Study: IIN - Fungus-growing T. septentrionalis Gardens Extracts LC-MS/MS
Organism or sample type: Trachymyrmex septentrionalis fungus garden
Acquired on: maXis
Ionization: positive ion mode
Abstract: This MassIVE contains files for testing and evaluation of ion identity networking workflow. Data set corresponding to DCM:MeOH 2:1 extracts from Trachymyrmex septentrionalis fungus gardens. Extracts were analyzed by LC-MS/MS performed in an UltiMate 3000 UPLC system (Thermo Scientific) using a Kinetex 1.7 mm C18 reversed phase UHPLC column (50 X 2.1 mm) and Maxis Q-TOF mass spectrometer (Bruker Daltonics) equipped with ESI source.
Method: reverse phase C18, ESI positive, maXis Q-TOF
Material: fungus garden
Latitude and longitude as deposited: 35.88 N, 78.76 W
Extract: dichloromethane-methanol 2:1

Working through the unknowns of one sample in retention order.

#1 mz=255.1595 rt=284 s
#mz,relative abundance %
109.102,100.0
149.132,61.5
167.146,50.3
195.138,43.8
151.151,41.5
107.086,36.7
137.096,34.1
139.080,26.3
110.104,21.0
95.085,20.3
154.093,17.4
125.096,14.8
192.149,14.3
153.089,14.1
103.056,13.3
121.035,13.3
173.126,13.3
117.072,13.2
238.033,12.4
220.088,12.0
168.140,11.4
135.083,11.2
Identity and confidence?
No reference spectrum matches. No formula scored well. Mass differences fit C2H4O2 to 195.138, C6H10O4 to 109.102. Small ions: 109.102 C8H13+, 107.086 C8H11+.

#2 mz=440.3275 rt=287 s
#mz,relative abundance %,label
225.196,100.0,C13H25N2O+
226.201,15.0,
216.139,12.6,C14H18NO+
100.113,5.5,C6H14N+
167.995,5.0,
143.119,4.1,
What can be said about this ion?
Best ion formula, uncertain: C27H42N3O2+. Confidence 0.54.

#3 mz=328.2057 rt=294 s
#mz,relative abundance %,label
246.128,100.0,C18H16N+
247.132,31.3,
328.204,25.9,C24H26N+ (precursor)
244.109,7.1,
245.118,4.6,
Which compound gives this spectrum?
C24H26N+; most likely C24H25N as [M+H]+. No structure assigned. Confidence 0.80.

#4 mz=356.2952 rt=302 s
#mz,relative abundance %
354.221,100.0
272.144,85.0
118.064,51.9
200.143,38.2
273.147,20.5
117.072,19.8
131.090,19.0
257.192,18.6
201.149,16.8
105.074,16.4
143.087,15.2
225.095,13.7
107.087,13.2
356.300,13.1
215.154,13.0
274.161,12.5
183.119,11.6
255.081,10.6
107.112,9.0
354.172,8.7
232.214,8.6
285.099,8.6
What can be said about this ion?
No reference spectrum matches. No formula scored well. Small ions: 107.087 C8H11+.

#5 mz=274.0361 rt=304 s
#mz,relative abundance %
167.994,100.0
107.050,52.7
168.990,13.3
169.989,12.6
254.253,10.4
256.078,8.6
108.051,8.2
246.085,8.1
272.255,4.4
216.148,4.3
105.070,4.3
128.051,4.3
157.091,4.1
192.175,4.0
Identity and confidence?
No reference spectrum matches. Tentative formulas, best first: C8H11F3NO4S+ (score 0.15, explains 54%).

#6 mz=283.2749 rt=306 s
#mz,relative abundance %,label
254.248,100.0,C16H32NO+
240.232,93.0,C15H30NO+
117.071,42.2,C9H9+
255.245,22.1,C15H31N2O+
214.219,21.1,
241.236,20.2,
109.102,20.0,C8H13+
218.122,13.1,
183.082,12.8,
184.169,11.6,C11H22NO+
218.164,9.0,
169.063,8.9,
210.021,8.8,
222.105,8.7,
217.124,8.6,
225.142,8.6,
122.057,8.5,
167.147,8.5,
147.123,8.1,
195.135,7.6,
114.090,7.5,C6H12NO+
115.059,7.3,
Best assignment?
Best ion formula, uncertain: C17H35N2O+. This scan alone may not settle the call. Confidence 0.88.

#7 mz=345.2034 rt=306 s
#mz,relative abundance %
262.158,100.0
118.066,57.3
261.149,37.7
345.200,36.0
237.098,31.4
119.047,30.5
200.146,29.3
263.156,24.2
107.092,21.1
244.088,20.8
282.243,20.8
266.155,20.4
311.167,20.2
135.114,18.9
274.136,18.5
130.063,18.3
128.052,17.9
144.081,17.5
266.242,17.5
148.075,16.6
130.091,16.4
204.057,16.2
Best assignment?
Best ion formula, uncertain: C21H29O4+. This scan alone may not settle the call. Some main peaks are unassigned, so the spectrum may be mixed.

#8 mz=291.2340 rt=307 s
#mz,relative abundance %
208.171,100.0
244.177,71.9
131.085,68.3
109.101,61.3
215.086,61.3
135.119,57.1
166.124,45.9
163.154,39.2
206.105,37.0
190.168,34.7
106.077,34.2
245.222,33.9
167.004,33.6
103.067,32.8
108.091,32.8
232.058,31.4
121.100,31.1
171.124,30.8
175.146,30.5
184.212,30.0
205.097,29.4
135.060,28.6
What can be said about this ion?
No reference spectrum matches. No formula scored well. Small ions: 109.101 C8H13+.

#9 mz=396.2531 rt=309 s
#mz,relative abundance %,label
281.191,100.0,C20H25O+
282.196,18.8,
116.070,10.4,C5H10NO2+
119.087,8.9,
197.106,6.4,
131.051,5.3,
305.200,5.2,
203.142,4.9,C14H19O+
133.063,4.8,C9H9O+
207.120,4.5,
283.195,4.5,
213.095,4.2,
Which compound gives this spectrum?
Best ion formula, uncertain: C25H34NO3+. Confidence 0.81.

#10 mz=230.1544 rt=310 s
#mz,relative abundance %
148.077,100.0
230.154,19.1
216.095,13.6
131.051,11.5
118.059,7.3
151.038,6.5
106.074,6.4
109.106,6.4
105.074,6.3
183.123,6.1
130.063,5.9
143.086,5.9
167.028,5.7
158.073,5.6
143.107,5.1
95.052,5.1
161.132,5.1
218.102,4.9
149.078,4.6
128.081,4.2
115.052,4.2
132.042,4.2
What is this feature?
Best ion formula, uncertain: C15H20NO+. Some main peaks are unassigned, so the spectrum may be mixed.

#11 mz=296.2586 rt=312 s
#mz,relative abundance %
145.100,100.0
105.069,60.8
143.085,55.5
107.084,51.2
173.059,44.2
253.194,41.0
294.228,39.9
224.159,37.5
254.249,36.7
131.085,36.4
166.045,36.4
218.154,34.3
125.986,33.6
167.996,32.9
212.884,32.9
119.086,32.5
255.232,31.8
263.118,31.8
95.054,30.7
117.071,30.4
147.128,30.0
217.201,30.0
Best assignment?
Best ion formula, uncertain: C18H34NO2+. Some main peaks are unassigned, so the spectrum may be mixed.

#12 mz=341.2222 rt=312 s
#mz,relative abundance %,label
260.145,100.0,C19H18N+
213.090,58.0,C14H13O2+
132.044,38.6,C8H6NO+
177.066,37.9,C9H9N2O2+
134.059,34.6,C8H8NO+
262.160,22.2,C19H20N+
259.143,22.0,C15H19N2O2+
216.137,16.2,C14H18NO+
258.122,12.3,
98.108,12.1,
123.058,11.7,
132.011,11.0,
321.133,10.7,
157.100,10.6,C12H13+
172.090,10.4,
281.102,10.3,
297.097,9.8,
194.097,9.4,C14H12N+
235.090,9.4,
163.070,9.2,
310.170,8.8,
149.098,8.7,
Annotation?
Best ion formula, uncertain: C21H29N2O2+. Confidence 0.69.

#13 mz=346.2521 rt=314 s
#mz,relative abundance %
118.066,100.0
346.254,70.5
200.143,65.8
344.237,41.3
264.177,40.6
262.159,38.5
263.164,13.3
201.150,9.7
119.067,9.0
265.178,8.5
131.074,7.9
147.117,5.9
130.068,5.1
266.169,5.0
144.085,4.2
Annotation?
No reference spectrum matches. Tentative formulas, best first: C25H32N+ (score 0.87, explains 68%). Assuming C25H32N+: assigned ions: 264.177 C19H22N+, 262.159 C19H20N+, 200.143 C14H18N+, 147.117 C11H15+, 118.066 C8H8N+.

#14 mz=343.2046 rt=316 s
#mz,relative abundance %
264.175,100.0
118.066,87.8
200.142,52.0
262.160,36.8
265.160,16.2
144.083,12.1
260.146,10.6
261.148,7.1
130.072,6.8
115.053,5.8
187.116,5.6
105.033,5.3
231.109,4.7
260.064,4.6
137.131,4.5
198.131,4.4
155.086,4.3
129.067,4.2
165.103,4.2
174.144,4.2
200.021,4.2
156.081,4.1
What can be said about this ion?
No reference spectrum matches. Tentative formulas, best first: C17H31N2O3S+ (score 0.23, explains 83%). Mass differences fit C6H6 to 265.160. Small ions: 118.066 C8H8N+.

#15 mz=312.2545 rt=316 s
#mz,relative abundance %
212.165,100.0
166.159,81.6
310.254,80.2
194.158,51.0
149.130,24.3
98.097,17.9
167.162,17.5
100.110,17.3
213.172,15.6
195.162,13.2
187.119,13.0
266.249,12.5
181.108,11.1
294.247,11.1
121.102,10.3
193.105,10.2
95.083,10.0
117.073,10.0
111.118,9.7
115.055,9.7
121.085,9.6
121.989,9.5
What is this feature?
Best ion formula, uncertain: C18H34NO3+.

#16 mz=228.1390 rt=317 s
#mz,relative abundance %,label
146.060,100.0,C9H8NO+
147.064,13.8,
128.050,13.6,C9H6N+
Which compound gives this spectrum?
C15H18NO+; most likely C15H17NO as [M+H]+. No structure assigned. Confidence 0.78.

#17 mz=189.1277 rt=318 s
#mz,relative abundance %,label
147.080,100.0,C10H11O+
133.104,48.7,
129.071,34.0,C10H9+
105.071,25.7,C8H9+
119.086,24.8,C9H11+
117.083,18.6,
159.019,18.0,
102.045,14.7,
120.999,14.1,
147.112,13.2,
118.969,12.4,
148.087,11.2,
162.131,11.0,
134.003,10.9,
131.059,10.7,
128.062,5.0,
Annotation?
Best ion formula, uncertain: C13H17O+. Confidence 0.88.
Ranked candidates for C13H16O [M+H]+: 11% 2-Butyl-3-phenyl-2-propen-1-al, CCCCC(C=O)=Cc1ccccc1; 89% something else

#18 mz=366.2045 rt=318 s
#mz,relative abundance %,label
247.117,100.0,
232.095,74.6,
175.073,73.8,C9H12NaO2+
366.206,43.1,C21H29NNaO3+ (precursor)
248.124,24.0,C12H19NNaO3+
364.207,15.7,
257.223,12.9,
187.150,11.2,
163.145,11.1,
285.176,10.6,
286.158,10.5,
166.981,9.7,
260.023,9.6,
239.099,9.3,
213.087,9.0,C12H14NaO2+
175.160,9.0,
120.089,8.9,
109.093,8.0,
220.127,7.7,
267.117,7.3,
263.215,7.3,
179.090,7.0,
Identity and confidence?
C21H29NNaO3+; most likely C21H29NO3 as [M+Na]+. No structure assigned. Another ion of the same compound would help confirm this. Confidence 0.71.

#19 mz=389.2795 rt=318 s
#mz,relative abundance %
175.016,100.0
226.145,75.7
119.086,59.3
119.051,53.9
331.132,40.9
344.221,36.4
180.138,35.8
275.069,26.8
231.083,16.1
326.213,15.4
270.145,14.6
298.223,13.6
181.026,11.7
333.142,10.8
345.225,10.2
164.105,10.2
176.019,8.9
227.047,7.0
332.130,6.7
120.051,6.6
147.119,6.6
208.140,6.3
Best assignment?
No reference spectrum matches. No formula scored well. Mass differences fit C2H7N to 344.221. Small ions: 119.086 C9H11+.

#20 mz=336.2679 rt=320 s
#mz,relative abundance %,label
254.190,100.0,C18H24N+
336.269,75.8,C24H34N+ (precursor)
255.193,21.1,
121.102,5.5,C9H13+
219.166,5.4,
173.138,5.2,
Which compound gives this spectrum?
C24H34N+; most likely C24H33N as [M+H]+. No structure assigned. Confidence 0.80.

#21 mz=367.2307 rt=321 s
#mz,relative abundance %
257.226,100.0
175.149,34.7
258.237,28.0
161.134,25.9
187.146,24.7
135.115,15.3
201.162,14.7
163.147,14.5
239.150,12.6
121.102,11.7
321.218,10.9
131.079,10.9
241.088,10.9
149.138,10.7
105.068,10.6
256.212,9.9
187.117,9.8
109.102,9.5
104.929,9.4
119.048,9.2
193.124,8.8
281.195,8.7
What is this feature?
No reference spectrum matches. No formula scored well. Small ions: 161.134 C12H17+, 121.102 C9H13+, 109.102 C8H13+.

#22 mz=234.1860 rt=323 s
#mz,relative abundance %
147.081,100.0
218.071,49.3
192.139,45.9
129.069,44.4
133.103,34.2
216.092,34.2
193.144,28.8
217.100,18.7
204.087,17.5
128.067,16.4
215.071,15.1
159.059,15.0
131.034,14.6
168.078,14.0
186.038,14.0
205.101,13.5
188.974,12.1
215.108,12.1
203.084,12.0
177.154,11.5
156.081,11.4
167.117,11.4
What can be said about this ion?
C15H24NO+; most likely C15H23NO as [M+H]+. No structure assigned. Some main peaks are unassigned, so the spectrum may be mixed.
